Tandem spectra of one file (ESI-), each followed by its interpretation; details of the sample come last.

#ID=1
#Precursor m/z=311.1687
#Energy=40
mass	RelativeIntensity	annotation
86.0179	0.034
183.0117	0.359	C8H7O3S- loss of C9H20
184.0195	0.053	C8H8O3S-•
266.0574	0.035
311.1685	1.000	C17H27O3S- precursor
//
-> Likely C11-LAS, CCCCCCC(CCCC)c1ccc(S(=O)(=O)O)cc1 or a close isomer (C17H28O3S, [M-H]-). Likely class: Benzene and substituted derivatives. Estimated probability 0.72. RT 244 s.
Chance of each structure for C17H28O3S [M-H]-: 4-undecan-3-ylbenzenesulfonic acid, CCCCCCCCC(CC)c1ccc(S(=O)(=O)O)cc1 0.26 | C11-LAS, CCCCCCC(CCCC)c1ccc(S(=O)(=O)O)cc1 0.17 | 4-undecylbenzenesulfonic acid, CCCCCCCCCCCc1ccc(S(=O)(=O)O)cc1 0.09 | 4-undecan-2-ylbenzenesulfonic acid, CCCCCCCCCC(C)c1ccc(S(=O)(=O)O)cc1 0.05 | none of these 0.43

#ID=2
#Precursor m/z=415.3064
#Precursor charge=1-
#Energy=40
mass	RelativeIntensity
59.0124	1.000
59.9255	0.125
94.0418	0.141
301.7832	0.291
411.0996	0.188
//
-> Tentative composition C23H43O6-. RT 247 s.

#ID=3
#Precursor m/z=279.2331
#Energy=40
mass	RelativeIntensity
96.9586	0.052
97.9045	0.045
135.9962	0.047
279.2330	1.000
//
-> Tentative composition C18H31O2-. RT 246 s.

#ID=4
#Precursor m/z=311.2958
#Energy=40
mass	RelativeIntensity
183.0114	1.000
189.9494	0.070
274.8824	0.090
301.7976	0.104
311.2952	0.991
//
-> Tentative composition C20H39O2-. The spectrum may be mixed. RT 235 s.

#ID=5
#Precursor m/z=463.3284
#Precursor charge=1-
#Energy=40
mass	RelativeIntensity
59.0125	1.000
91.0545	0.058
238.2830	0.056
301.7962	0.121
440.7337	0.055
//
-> Tentative composition C24H47O8-. A better scan would help confirm this. RT 238 s.

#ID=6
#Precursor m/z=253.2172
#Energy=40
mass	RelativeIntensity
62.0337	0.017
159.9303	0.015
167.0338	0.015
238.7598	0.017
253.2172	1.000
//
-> Tentative composition C16H29O2-. RT 241 s.

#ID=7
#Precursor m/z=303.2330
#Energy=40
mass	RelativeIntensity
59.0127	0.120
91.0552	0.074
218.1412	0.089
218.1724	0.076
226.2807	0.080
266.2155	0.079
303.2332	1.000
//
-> Tentative composition C20H31O2-. RT 246 s.

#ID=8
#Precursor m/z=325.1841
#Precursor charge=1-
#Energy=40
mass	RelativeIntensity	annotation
61.9874	0.059
123.0136	0.049
162.8864	0.043
183.0112	0.448	C8H7O3S- loss of C10H22
325.1843	1.000	C18H29O3S- precursor
//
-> Tentative composition C18H29O3S-. A better scan would help confirm this. Estimated probability 0.88. RT 248 s.

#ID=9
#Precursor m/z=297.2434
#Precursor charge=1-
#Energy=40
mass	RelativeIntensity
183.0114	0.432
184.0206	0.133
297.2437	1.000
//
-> C18H33O3-; most likely C18H34O3 as [M-H]-. No structure assigned. RT 237 s.

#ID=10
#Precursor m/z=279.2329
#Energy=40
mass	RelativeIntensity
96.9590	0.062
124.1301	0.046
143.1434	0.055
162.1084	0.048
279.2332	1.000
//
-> The ion is C18H31O2-. RT 241 s.

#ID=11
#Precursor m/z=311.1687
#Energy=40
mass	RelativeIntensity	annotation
58.0634	0.029
157.9707	0.030
183.0112	0.428	C8H7O3S- loss of C9H20
184.0204	0.035
212.2418	0.030
301.7966	0.095
311.1685	1.000	C17H27O3S- precursor
//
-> C17H27O3S-; most likely C17H28O3S as [M-H]-. No structure assigned. Likely class: Benzene and substituted derivatives. A better scan would help confirm this. Estimated probability 0.93. RT 235 s.
Chance of each structure for C17H28O3S [M-H]-: 4-undecan-6-ylbenzenesulfonic acid, CCCCCC(CCCCC)c1ccc(S(=O)(=O)O)cc1 0.06 | 4-undecan-3-ylbenzenesulfonic acid, CCCCCCCCC(CC)c1ccc(S(=O)(=O)O)cc1 0.03 | C11-LAS, CCCCCCC(CCCC)c1ccc(S(=O)(=O)O)cc1 0.03 | none of these 0.88

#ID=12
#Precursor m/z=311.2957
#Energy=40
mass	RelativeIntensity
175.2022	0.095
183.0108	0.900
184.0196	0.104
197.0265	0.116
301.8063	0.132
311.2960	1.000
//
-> Tentative composition C20H39O2-. The spectrum may be mixed. RT 239 s.

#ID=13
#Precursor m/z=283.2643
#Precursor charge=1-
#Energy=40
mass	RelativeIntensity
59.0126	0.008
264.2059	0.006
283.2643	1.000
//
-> Tentative composition C18H35O2-. A better scan would help confirm this. RT 243 s.

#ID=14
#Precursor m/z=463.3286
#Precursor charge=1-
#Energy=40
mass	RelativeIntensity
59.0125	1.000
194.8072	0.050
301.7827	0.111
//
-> Tentative composition C24H47O8-. A better scan would help confirm this. RT 242 s.

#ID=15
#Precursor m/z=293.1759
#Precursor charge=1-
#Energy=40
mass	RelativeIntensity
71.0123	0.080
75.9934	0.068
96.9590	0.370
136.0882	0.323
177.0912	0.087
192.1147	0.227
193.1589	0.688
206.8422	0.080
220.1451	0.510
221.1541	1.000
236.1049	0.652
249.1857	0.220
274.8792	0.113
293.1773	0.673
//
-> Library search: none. Formula: undetermined. Neutral losses: CO2 to 249.1857. RT 236 s.

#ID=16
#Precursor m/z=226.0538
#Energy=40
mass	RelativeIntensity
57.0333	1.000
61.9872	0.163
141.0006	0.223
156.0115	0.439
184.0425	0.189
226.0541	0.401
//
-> Tentative composition C10H12NO3S-. This spectrum alone may not be enough to confirm it. RT 243 s.

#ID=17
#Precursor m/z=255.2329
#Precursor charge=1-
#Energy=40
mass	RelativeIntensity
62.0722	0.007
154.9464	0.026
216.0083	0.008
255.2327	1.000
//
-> Tentative composition C16H31O2-. RT 236 s.

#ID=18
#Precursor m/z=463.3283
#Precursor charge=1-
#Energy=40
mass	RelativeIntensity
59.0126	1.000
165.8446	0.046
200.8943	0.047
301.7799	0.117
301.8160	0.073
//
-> Tentative composition C24H47O8-. A better scan would help confirm this. RT 246 s.

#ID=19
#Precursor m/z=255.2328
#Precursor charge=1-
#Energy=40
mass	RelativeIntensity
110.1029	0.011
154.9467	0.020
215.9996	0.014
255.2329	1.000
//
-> Tentative composition C16H31O2-. RT 244 s.

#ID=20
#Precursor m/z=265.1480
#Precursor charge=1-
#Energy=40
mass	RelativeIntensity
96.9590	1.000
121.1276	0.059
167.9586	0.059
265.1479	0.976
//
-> Tentative composition C12H25O4S-. RT 247 s.

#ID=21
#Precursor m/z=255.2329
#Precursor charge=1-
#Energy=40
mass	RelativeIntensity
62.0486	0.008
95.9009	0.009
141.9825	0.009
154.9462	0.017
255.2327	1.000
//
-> Tentative composition C16H31O2-. RT 240 s.

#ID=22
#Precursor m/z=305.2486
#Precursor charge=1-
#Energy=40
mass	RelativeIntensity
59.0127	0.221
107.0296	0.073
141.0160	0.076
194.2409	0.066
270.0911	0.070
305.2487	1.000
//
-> Tentative composition C20H33O2-. RT 246 s.

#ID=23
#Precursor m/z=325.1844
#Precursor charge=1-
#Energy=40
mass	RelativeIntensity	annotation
61.9874	0.049
91.0098	0.038
183.0115	0.405	C8H7O3S- loss of C10H22
271.8316	0.042
301.7921	0.067
325.1846	1.000	C18H29O3S- precursor
//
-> Tentative composition C18H29O3S-. Likely class: Benzene and substituted derivatives. Estimated probability 0.68. RT 243 s.

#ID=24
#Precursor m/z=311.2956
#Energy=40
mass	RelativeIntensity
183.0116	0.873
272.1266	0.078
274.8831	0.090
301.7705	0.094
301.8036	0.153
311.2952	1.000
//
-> Tentative composition C20H39O2-. The spectrum may be mixed. RT 244 s.

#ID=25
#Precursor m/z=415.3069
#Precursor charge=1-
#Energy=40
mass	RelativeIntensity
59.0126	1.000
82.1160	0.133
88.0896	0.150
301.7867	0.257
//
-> Tentative composition C23H43O6-. RT 243 s.

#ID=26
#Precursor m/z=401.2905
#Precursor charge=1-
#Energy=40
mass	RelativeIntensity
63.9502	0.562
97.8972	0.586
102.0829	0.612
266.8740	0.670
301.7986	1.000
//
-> Tentative composition C22H41O6-. A better scan would help confirm this. Much of the strong signal is not assigned to this ion. RT 238 s.

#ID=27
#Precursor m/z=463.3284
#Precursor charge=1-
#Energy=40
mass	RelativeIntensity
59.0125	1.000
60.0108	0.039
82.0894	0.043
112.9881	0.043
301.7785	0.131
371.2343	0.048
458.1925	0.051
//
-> Tentative composition C24H47O8-. A better scan would help confirm this. RT 234 s.

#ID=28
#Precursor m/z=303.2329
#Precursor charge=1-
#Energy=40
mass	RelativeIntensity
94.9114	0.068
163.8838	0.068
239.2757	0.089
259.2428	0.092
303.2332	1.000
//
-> C20H31O2-; most likely C20H32O2 as [M-H]-. No structure assigned. RT 241 s.

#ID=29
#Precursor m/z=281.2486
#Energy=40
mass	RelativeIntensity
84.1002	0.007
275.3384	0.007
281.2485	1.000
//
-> Tentative composition C18H33O2-. A better scan would help confirm this. RT 235 s.

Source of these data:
Mass spectrometer: Thermo Q Exactive HF hybrid Orbitrap
Sample: run type: blank
Project: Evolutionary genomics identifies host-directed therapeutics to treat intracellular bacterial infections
